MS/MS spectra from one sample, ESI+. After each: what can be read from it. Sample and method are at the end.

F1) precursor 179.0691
m/z 77.038; 7 C6H5+ (loss of C4H6O3) | 79.054; 6 C6H7+ (loss of C4H4O3) | 103.054; 19 C8H7+ (loss of C2H4O3) | 105.070; 20 C8H9+ (loss of C2H2O3) | 115.054; 11 C9H7+ (loss of CH2O2 + H2O) | 123.044; 26 C7H7O2+ (loss of C3H4O) | 131.049; 6 C9H7O+ (loss of CH4O2) | 133.064; 19 C9H9O+ (loss of CH2O2) | 139.039; 5 C7H7O3+ (loss of C3H4) | 143.048; 4 C10H7O+ (loss of 2 H2O) | 151.075; 8 C9H11O2+ (loss of CO) | 161.059; 31 C10H9O2+ (loss of H2O) | 177.054; 85 | 179.070; 100 C10H11O3+ precursor.
Interpretation: Ion formula C10H11O3+; adduct and structure open. Observed at 12.0 min.

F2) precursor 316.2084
m/z 81.069; 6 C6H9+ | 93.069; 5 C7H9+ | 95.085; 5 C7H11+ | 107.085; 13 C8H11+ | 109.100; 4 C8H13+ | 121.101; 5 C9H13+ (loss of C11H17NS) | 124.021; 9 C6H6NS+ (loss of C14H24) | 125.028; 5 | 126.037; 4 C6H8NS+ (loss of C14H22) | 138.037; 22 C7H8NS+ (loss of C13H22) | 166.068; 9 C9H12NS+ (loss of C11H18) | 192.084; 4 C11H14NS+ (loss of C9H16) | 232.115; 19 C14H18NS+ (loss of C6H12) | 316.209; 100 C20H30NS+ precursor.
Interpretation: Best ion formula, uncertain: C20H30NS+. Observed at 12.2 min.

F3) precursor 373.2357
m/z 81.070; 10 C6H9+ | 95.085; 23 C7H11+ | 121.101; 11 C9H13+ | 137.132; 26 | 151.039; 16 C8H7O3+ | 177.163; 16 | 189.054; 41 C11H9O3+ (loss of C12H24O) | 191.070; 24 C11H11O3+ (loss of C12H22O) | 203.070; 17 C12H11O3+ (loss of C11H22O) | 217.085; 21 C13H13O3+ (loss of C10H20O) | 223.096; 28 C12H15O4+ (loss of C11H18) | 341.210; 100 C22H29O3+ (loss of CH4O) | 342.213; 25 | 373.236; 99 C23H33O4+ precursor.
Interpretation: Best ion formula, uncertain: C23H33O4+. This scan alone may not settle the call. Observed at 12.2 min.

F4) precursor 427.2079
m/z 85.028; 3 C4H5O2+ | 95.085; 4 C7H11+ | 99.044; 4 C5H7O2+ | 137.132; 4 | 279.123; 3 C15H19O5+ (loss of C8H13NaO) | 425.230; 12 | 427.209; 100 C23H32NaO6+ precursor.
Interpretation: Best ion formula, uncertain: C23H32NaO6+. This ion alone may not settle the call. Observed at 12.4 min.

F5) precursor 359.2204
m/z 81.070; 6 C6H9+ | 95.085; 13 C7H11+ | 107.085; 6 C8H11+ | 109.101; 6 C8H13+ | 121.101; 5 C9H13+ | 123.044; 7 C7H7O2+ | 137.132; 16 | 169.049; 52 C8H9O4+ (loss of C14H22) | 207.065; 16 C11H11O4+ (loss of C11H20) | 209.081; 44 C11H13O4+ (loss of C11H18) | 210.084; 6 | 235.096; 21 C13H15O4+ (loss of C9H16) | 299.201; 6 C20H27O2+ (loss of C2H4O2) | 359.222; 100 C22H31O4+ precursor.
Interpretation: C22H31O4+; most likely C22H30O4 as [M+H]+. No structure assigned. Observed at 12.4 min.

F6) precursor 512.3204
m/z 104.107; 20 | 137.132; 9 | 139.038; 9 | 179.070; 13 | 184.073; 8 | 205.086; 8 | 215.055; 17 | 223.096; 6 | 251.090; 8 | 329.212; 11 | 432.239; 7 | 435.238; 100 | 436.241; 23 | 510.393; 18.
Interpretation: Ranked ion formulas (unconfirmed): C27H46NO8+, score 0.54. If C27H46NO8+: assigned ions: 435.238 C24H35O7+, 432.239 C24H34NO6+, 251.090 C13H15O5+, 223.096 C12H15O4+, 215.055 C9H11O6+, 205.086 C12H13O3+, 179.070 C10H11O3+, 139.038 C7H7O3+, 104.107 C5H14NO+. Observed at 12.4 min.

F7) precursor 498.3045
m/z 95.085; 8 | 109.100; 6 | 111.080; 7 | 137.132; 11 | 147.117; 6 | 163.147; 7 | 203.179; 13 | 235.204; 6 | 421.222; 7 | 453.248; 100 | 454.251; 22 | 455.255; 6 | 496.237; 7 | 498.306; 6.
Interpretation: Mass differences fit C2H7N to 453.248. Low-mass fragments fit 147.117 C11H15+, 95.085 C7H11+. Observed at 12.4 min.

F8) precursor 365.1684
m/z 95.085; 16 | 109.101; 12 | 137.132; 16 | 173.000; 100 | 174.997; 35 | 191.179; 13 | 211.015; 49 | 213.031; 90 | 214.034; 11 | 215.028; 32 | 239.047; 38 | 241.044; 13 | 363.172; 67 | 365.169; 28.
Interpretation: Best ion formula, uncertain: C21H28ClO3+. The selected precursor is its M+2 isotope peak. Observed at 12.4 min.

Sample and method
Sample origin: Ircinia (sponge)
Study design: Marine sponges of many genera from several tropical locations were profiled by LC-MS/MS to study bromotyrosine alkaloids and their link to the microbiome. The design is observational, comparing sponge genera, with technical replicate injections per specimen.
Sample metadata: material: frozen sponge tissue; setting: Solomon Islands; method: C18 reversed phase, positive ESI, Bruker ImpactII Qq-TOF; extract: dichloromethane-methanol (1:1)
Data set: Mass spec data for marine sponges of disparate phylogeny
